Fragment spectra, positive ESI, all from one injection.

{"spectrum": "S1", "z": "1+", "precursor": 362.3185, "peak_mz": [54.9616, 69.0710, 81.0705, 83.0863, 95.0865, 124.0876, 255.0314, 302.0829, 321.2895, 362.3164], "rel_int": [5, 13, 6, 9, 30, 10, 7, 7, 6, 100], "assignment": ["", "C5H9+", "C6H9+", "C6H11+", "C7H11+", "C6H10N3+", "", "", "C20H37N2O+ (C2H3N lost)", "C22H40N3O+ precursor"]}
Assignment: Best ion formula, uncertain: C22H40N3O+. Retention time: 5087 s.
Structure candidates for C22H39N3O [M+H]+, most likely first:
0.26 N,N-bis(2-cyanoethyl)hexadecanamide, CCCCCCCCCCCCCCCC(=O)N(CCC#N)CCC#N
0.74 something else

{"spectrum": "S2", "z": "1+", "precursor": 229.1210, "peak_mz": [81.0457, 106.0411, 110.0720, 120.0563, 129.9997, 146.0709, 147.0666, 152.1412, 161.0824, 176.9238, 187.0989, 188.0932, 189.1012, 202.1101, 229.1200], "rel_int": [9, 15, 7, 8, 7, 7, 100, 6, 31, 7, 12, 87, 12, 14, 87], "assignment": ["C4H5N2+ (C7H8N4 lost)", "C5H4N3+ (C6H9N3 lost)", "C5H8N3+ (C6H5N3 lost)", "C6H6N3+ (C5H7N3 lost)", "", "C8H8N3+ (C3H5N3 lost)", "C7H7N4+ (C4H6N2 lost)", "", "C8H9N4+ (C3H4N2 lost)", "", "C10H11N4+ (CH2N2 lost)", "C9H10N5+ (C2H3N lost)", "C9H11N5+•", "C10H12N5+ (HCN lost)", "C11H13N6+ precursor"]}
Assignment: Best ion formula, uncertain: C11H13N6+. Retention time: 5087 s.

{"spectrum": "S3", "z": "1+", "precursor": 229.1209, "peak_mz": [67.0301, 81.0456, 93.1101, 106.0409, 110.0717, 120.0560, 122.0720, 147.0667, 148.0750, 149.0828, 161.0825, 187.0989, 188.0932, 189.1012, 202.1090, 206.1033, 212.0934, 229.1199], "rel_int": [4, 9, 4, 29, 7, 6, 9, 100, 5, 6, 21, 15, 66, 17, 5, 7, 6, 80], "assignment": ["C3H3N2+ (C8H10N4 lost)", "C4H5N2+ (C7H8N4 lost)", "", "C5H4N3+ (C6H9N3 lost)", "C5H8N3+ (C6H5N3 lost)", "C6H6N3+ (C5H7N3 lost)", "C6H8N3+ (C5H5N3 lost)", "C7H7N4+ (C4H6N2 lost)", "", "C7H9N4+ (C4H4N2 lost)", "C8H9N4+ (C3H4N2 lost)", "C10H11N4+ (CH2N2 lost)", "C9H10N5+ (C2H3N lost)", "C9H11N5+•", "C10H12N5+ (HCN lost)", "", "C11H10N5+ (NH3 lost)", "C11H13N6+ precursor"]}
Assignment: Best ion formula, uncertain: C11H13N6+. Retention time: 5088 s.

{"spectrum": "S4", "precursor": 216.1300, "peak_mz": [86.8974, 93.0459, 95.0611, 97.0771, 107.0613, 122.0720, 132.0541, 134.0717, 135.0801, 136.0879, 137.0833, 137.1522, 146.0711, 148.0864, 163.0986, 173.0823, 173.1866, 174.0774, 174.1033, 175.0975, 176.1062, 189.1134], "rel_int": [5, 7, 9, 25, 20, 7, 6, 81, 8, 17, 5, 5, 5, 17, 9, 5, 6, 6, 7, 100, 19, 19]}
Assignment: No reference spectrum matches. Formula: undetermined. Low-mass fragments fit 97.0771 C5H9N2+, 95.0611 C5H7N2+. Retention time: 5090 s.

{"spectrum": "S5", "precursor": 229.1200, "peak_mz": [54.0573, 69.9547, 81.0455, 106.0406, 110.0723, 122.9322, 147.0667, 149.0824, 161.0827, 187.0985, 188.0925, 189.1007, 202.1085, 229.1202], "rel_int": [4, 5, 6, 10, 8, 5, 100, 11, 11, 10, 78, 9, 8, 71], "assignment": ["", "", "C4H5N2+ (C7H8N4 lost)", "C5H4N3+ (C6H9N3 lost)", "C5H8N3+ (C6H5N3 lost)", "", "C7H7N4+ (C4H6N2 lost)", "C7H9N4+ (C4H4N2 lost)", "C8H9N4+ (C3H4N2 lost)", "C10H11N4+ (CH2N2 lost)", "C9H10N5+ (C2H3N lost)", "", "C10H12N5+ (HCN lost)", "C11H13N6+ precursor"]}
Assignment: Best ion formula, uncertain: C11H13N6+. Retention time: 5091 s.

{"spectrum": "S6", "precursor": 229.1200, "peak_mz": [81.0454, 105.9164, 106.0406, 110.0724, 122.0720, 133.0913, 147.0666, 149.0828, 161.0825, 187.0984, 188.0929, 189.1010, 202.1091, 229.1197], "rel_int": [8, 8, 15, 13, 9, 7, 100, 8, 29, 14, 87, 11, 9, 81], "assignment": ["C4H5N2+ (C7H8N4 lost)", "", "C5H4N3+ (C6H9N3 lost)", "C5H8N3+ (C6H5N3 lost)", "C6H8N3+ (C5H5N3 lost)", "", "C7H7N4+ (C4H6N2 lost)", "C7H9N4+ (C4H4N2 lost)", "C8H9N4+ (C3H4N2 lost)", "C10H11N4+ (CH2N2 lost)", "C9H10N5+ (C2H3N lost)", "C9H11N5+•", "C10H12N5+ (HCN lost)", "C11H13N6+ precursor"]}
Assignment: Best ion formula, uncertain: C11H13N6+. Retention time: 5094 s.

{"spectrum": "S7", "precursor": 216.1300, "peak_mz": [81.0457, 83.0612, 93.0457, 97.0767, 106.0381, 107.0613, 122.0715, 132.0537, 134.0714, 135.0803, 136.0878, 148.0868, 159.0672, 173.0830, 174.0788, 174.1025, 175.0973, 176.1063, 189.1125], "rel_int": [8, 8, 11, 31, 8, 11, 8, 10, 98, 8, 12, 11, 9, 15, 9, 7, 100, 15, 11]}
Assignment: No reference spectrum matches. Formula: undetermined. Low-mass fragments fit 97.0767 C5H9N2+, 83.0612 C4H7N2+, 81.0457 C4H5N2+. Retention time: 5095 s.

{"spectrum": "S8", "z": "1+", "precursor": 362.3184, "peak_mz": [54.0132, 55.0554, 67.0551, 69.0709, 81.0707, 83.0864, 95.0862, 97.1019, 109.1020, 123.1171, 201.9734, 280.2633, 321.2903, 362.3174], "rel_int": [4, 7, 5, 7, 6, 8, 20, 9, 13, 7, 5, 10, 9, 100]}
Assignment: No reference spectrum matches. Ranked ion formulas (unconfirmed): C22H40N3O+ (81% of fragment height). Top candidate: [M+H]+ of C22H39N3O. Assuming C22H40N3O+: peaks explained: 321.2903 C20H37N2O+, 280.2633 C18H34NO+, 123.1171 C9H15+, 109.1020 C8H13+, 97.1019 C7H13+, 95.0862 C7H11+, 83.0864 C6H11+, 81.0707 C6H9+, 69.0709 C5H9+, 67.0551 C5H7+. Retention time: 5095 s.

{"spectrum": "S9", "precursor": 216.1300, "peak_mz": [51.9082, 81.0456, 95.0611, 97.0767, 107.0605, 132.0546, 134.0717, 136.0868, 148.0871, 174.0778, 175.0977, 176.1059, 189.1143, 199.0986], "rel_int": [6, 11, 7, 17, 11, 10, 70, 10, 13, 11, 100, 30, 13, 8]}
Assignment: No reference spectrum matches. Formula: undetermined. Low-mass fragments fit 97.0767 C5H9N2+, 95.0611 C5H7N2+, 81.0456 C4H5N2+. Retention time: 5096 s.

{"spectrum": "S10", "precursor": 229.1200, "peak_mz": [81.0456, 95.0614, 105.0319, 106.0406, 110.0720, 122.0721, 134.0709, 146.0712, 147.0668, 149.0828, 161.0826, 187.0744, 187.0980, 188.0930, 189.1012, 202.1098, 229.1201], "rel_int": [6, 5, 4, 23, 20, 7, 6, 7, 82, 9, 11, 6, 22, 64, 10, 9, 100], "assignment": ["C4H5N2+ (C7H8N4 lost)", "C5H7N2+ (C6H6N4 lost)", "", "C5H4N3+ (C6H9N3 lost)", "C5H8N3+ (C6H5N3 lost)", "C6H8N3+ (C5H5N3 lost)", "C7H8N3+ (C4H5N3 lost)", "C8H8N3+ (C3H5N3 lost)", "C7H7N4+ (C4H6N2 lost)", "C7H9N4+ (C4H4N2 lost)", "C8H9N4+ (C3H4N2 lost)", "", "C10H11N4+ (CH2N2 lost)", "C9H10N5+ (C2H3N lost)", "C9H11N5+•", "C10H12N5+ (HCN lost)", "C11H13N6+ precursor"]}
Assignment: Best ion formula, uncertain: C11H13N6+. Retention time: 5096 s.

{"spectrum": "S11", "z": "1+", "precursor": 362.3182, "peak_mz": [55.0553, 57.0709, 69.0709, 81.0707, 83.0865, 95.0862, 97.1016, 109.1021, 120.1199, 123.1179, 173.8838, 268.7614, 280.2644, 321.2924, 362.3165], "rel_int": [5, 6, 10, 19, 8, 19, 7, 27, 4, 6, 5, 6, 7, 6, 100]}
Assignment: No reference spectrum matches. Ranked ion formulas (unconfirmed): C22H40N3O+ (78% of fragment height). Top candidate: [M+H]+ of C22H39N3O. Assuming C22H40N3O+: fragment formulas: 321.2924 C20H37N2O+, 280.2644 C18H34NO+, 123.1179 C9H15+, 109.1021 C8H13+, 97.1016 C7H13+, 95.0862 C7H11+, 83.0865 C6H11+, 81.0707 C6H9+, 69.0709 C5H9+, 57.0709 C4H9+, 55.0553 C4H7+. Retention time: 5097 s.

{"spectrum": "S12", "precursor": 229.1200, "peak_mz": [52.0079, 70.9880, 81.0455, 106.0410, 110.0719, 120.0566, 129.9761, 134.0714, 137.0823, 147.0665, 149.0829, 161.0824, 187.0988, 188.0931, 189.1009, 202.1089, 206.1042, 229.1201], "rel_int": [5, 6, 9, 11, 8, 11, 5, 9, 6, 100, 7, 32, 26, 72, 12, 11, 7, 93], "assignment": ["", "", "C4H5N2+ (C7H8N4 lost)", "C5H4N3+ (C6H9N3 lost)", "C5H8N3+ (C6H5N3 lost)", "C6H6N3+ (C5H7N3 lost)", "", "C7H8N3+ (C4H5N3 lost)", "C6H9N4+ (C5H4N2 lost)", "C7H7N4+ (C4H6N2 lost)", "C7H9N4+ (C4H4N2 lost)", "C8H9N4+ (C3H4N2 lost)", "C10H11N4+ (CH2N2 lost)", "C9H10N5+ (C2H3N lost)", "C9H11N5+•", "C10H12N5+ (HCN lost)", "", "C11H13N6+ precursor"]}
Assignment: Best ion formula, uncertain: C11H13N6+. Retention time: 5097 s.

{"spectrum": "S13", "precursor": 229.1200, "peak_mz": [81.0455, 106.0410, 108.8924, 110.0724, 120.0563, 122.0723, 146.9127, 147.0665, 159.8795, 161.0829, 187.0995, 188.0928, 189.1010, 202.1095, 212.0943, 229.1198], "rel_int": [7, 27, 7, 13, 9, 10, 5, 100, 6, 12, 24, 65, 8, 20, 7, 91], "assignment": ["C4H5N2+ (C7H8N4 lost)", "C5H4N3+ (C6H9N3 lost)", "", "C5H8N3+ (C6H5N3 lost)", "C6H6N3+ (C5H7N3 lost)", "C6H8N3+ (C5H5N3 lost)", "", "C7H7N4+ (C4H6N2 lost)", "", "C8H9N4+ (C3H4N2 lost)", "", "C9H10N5+ (C2H3N lost)", "", "C10H12N5+ (HCN lost)", "C11H10N5+ (NH3 lost)", "C11H13N6+ precursor"]}
Assignment: Best ion formula, uncertain: C11H13N6+. Retention time: 5099 s.

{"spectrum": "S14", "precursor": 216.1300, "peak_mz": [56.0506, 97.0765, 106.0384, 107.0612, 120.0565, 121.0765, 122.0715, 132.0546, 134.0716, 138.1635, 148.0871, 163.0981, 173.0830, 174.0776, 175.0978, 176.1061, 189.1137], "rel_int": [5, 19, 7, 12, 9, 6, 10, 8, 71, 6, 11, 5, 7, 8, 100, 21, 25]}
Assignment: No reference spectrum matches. Formula: undetermined. Low-mass fragments fit 97.0765 C5H9N2+. Retention time: 5099 s.

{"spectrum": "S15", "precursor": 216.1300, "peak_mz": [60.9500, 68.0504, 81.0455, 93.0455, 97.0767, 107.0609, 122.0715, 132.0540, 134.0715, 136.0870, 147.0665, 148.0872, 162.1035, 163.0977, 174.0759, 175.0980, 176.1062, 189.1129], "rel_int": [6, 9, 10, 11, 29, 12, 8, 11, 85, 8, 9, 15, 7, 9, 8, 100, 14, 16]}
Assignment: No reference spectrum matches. Formula: undetermined. Low-mass fragments fit 97.0767 C5H9N2+, 81.0455 C4H5N2+. Retention time: 5100 s.

{"spectrum": "S16", "precursor": 229.1200, "peak_mz": [58.0334, 77.9534, 79.8999, 81.0455, 106.0406, 108.0565, 120.0561, 147.0670, 149.0826, 161.0827, 163.0989, 187.0985, 188.0929, 189.1017, 212.0939, 229.1193], "rel_int": [6, 6, 7, 7, 28, 10, 12, 100, 10, 12, 8, 9, 76, 11, 9, 92], "assignment": ["", "", "", "C4H5N2+ (C7H8N4 lost)", "C5H4N3+ (C6H9N3 lost)", "C5H6N3+ (C6H7N3 lost)", "C6H6N3+ (C5H7N3 lost)", "C7H7N4+ (C4H6N2 lost)", "C7H9N4+ (C4H4N2 lost)", "C8H9N4+ (C3H4N2 lost)", "C8H11N4+ (C3H2N2 lost)", "C10H11N4+ (CH2N2 lost)", "C9H10N5+ (C2H3N lost)", "C9H11N5+•", "C11H10N5+ (NH3 lost)", "C11H13N6+ precursor"]}
Assignment: Best ion formula, uncertain: C11H13N6+. Retention time: 5102 s.

{"spectrum": "S17", "z": "1+", "precursor": 254.2491, "peak_mz": [55.0553, 57.0710, 60.0456, 69.0708, 83.0862, 97.1017, 111.1172, 172.0619, 187.0007, 212.0940, 212.2380, 213.0892, 254.2482], "rel_int": [7, 6, 7, 11, 13, 8, 6, 7, 6, 9, 12, 24, 100], "assignment": ["C4H7+ (C12H25NO lost)", "C4H9+ (C12H23NO lost)", "", "C5H9+ (C11H23NO lost)", "C6H11+ (C10H21NO lost)", "C7H13+ (C9H19NO lost)", "C8H15+ (C8H17NO lost)", "", "", "", "C14H30N+ (C2H2O lost)", "", "C16H32NO+ precursor"]}
Assignment: Composition C16H32NO+; not identified further. Retention time: 5102 s.
Structure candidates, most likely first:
0.17 N-[(Z)-tetradec-9-enyl]acetamide, CCCCC=CCCCCCCCCNC(C)=O as [M+H]+
0.11 N-(3-hydroxytetradecan-2-yl)acetamide, CCCCCCCCCCCC(O)C(C)NC(C)=O as [M+H-H2O]+
0.72 something else

{"spectrum": "S18", "z": "1+", "precursor": 362.3182, "peak_mz": [55.0552, 81.0707, 85.1013, 95.0861, 109.1019, 188.0936, 280.2641, 321.2913, 362.3166], "rel_int": [6, 13, 6, 14, 14, 7, 13, 15, 100], "assignment": ["C4H7+", "C6H9+", "C6H13+", "C7H11+", "C8H13+", "", "C18H34NO+ (C4H6N2 lost)", "C20H37N2O+ (C2H3N lost)", "C22H40N3O+ precursor"]}
Assignment: Best ion formula, uncertain: C22H40N3O+. Retention time: 5103 s.

{"spectrum": "S19", "precursor": 229.1200, "peak_mz": [69.0804, 75.0808, 81.0456, 90.9779, 92.9509, 95.0615, 106.0409, 120.0561, 122.0718, 124.0876, 127.0642, 147.0668, 149.0824, 161.0820, 163.1701, 187.0986, 188.0931, 189.0999, 202.1083, 206.1049, 212.0929, 229.1206], "rel_int": [6, 6, 15, 6, 6, 7, 13, 8, 10, 8, 7, 100, 16, 22, 7, 23, 97, 9, 12, 10, 7, 96], "assignment": ["", "", "C4H5N2+ (C7H8N4 lost)", "", "", "C5H7N2+ (C6H6N4 lost)", "C5H4N3+ (C6H9N3 lost)", "C6H6N3+ (C5H7N3 lost)", "C6H8N3+ (C5H5N3 lost)", "C6H10N3+ (C5H3N3 lost)", "", "C7H7N4+ (C4H6N2 lost)", "C7H9N4+ (C4H4N2 lost)", "C8H9N4+ (C3H4N2 lost)", "", "C10H11N4+ (CH2N2 lost)", "C9H10N5+ (C2H3N lost)", "", "C10H12N5+ (HCN lost)", "", "C11H10N5+ (NH3 lost)", "C11H13N6+ precursor"]}
Assignment: Best ion formula, uncertain: C11H13N6+. Retention time: 5104 s.

{"spectrum": "S20", "z": "1+", "precursor": 254.2492, "peak_mz": [53.0004, 55.0552, 57.0711, 60.0456, 69.0709, 71.0867, 83.0863, 97.1016, 111.1177, 181.1110, 212.2374, 213.0881, 254.2482], "rel_int": [4, 6, 7, 5, 11, 4, 17, 9, 6, 5, 11, 9, 100], "assignment": ["", "C4H7+ (C12H25NO lost)", "", "", "C5H9+ (C11H23NO lost)", "C5H11+ (C11H21NO lost)", "C6H11+ (C10H21NO lost)", "C7H13+ (C9H19NO lost)", "C8H15+ (C8H17NO lost)", "", "C14H30N+ (C2H2O lost)", "", "C16H32NO+ precursor"]}
Assignment: Likely formula C16H31NO ([M+H]+, ion C16H32NO+). Retention time: 5104 s.

{"spectrum": "S21", "z": "1+", "precursor": 217.1210, "peak_mz": [60.0567, 80.9488, 81.0457, 84.0568, 90.9775, 105.8699, 108.0562, 110.0719, 124.0876, 134.0717, 135.0668, 136.0872, 148.0766, 148.0877, 149.0827, 158.0717, 175.0977, 176.0921, 177.1012, 200.0944, 202.1083, 217.1200], "rel_int": [7, 10, 5, 5, 6, 5, 7, 10, 6, 30, 37, 5, 5, 5, 18, 6, 41, 44, 19, 5, 6, 100], "assignment": ["", "", "C4H5N2+ (C6H8N4 lost)", "C3H6N3+ (C7H7N3 lost)", "", "", "C5H6N3+ (C5H7N3 lost)", "C5H8N3+ (C5H5N3 lost)", "C6H10N3+ (C4H3N3 lost)", "C7H8N3+ (C3H5N3 lost)", "C6H7N4+ (C4H6N2 lost)", "C7H10N3+ (C3H3N3 lost)", "", "C8H10N3+ (C2H3N3 lost)", "C7H9N4+ (C3H4N2 lost)", "C9H8N3+ (CH5N3 lost)", "C9H11N4+ (CH2N2 lost)", "", "C8H11N5+•", "C10H10N5+ (NH3 lost)", "", "C10H13N6+ precursor"]}
Assignment: Composition C10H13N6+; not identified further. Retention time: 5105 s.

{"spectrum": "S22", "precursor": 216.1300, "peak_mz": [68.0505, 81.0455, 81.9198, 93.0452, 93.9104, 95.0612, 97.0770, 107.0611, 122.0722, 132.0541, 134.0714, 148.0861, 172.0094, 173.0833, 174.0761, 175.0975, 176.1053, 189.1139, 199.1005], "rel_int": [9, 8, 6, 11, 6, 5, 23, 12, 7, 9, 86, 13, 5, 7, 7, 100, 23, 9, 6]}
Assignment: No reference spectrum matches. Formula: undetermined. Low-mass fragments fit 97.0770 C5H9N2+, 95.0612 C5H7N2+, 81.0455 C4H5N2+. Retention time: 5105 s.

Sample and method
Organism: Streptomyces coelicolor
Acquired on: Diones UltiMate 3000
Preparation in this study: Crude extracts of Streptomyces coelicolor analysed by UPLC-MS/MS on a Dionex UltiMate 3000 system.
Title: Streptomyces data August 2019
Keywords: Streptomyces
MassIVE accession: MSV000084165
